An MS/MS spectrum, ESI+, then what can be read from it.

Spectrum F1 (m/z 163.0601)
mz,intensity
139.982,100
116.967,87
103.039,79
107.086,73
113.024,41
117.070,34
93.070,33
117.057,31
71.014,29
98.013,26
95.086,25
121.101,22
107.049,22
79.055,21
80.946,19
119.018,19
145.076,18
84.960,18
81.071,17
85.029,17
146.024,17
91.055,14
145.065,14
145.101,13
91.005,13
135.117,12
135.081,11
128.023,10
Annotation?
Ion formula C6H11O5+; adduct and structure open. Some main peaks are unassigned, so the spectrum may be mixed. tR 6.2 min.

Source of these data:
Species named by the depositors: Streptomyces
Mass spectrometer: Q Exactive
Extract: methanol
Study: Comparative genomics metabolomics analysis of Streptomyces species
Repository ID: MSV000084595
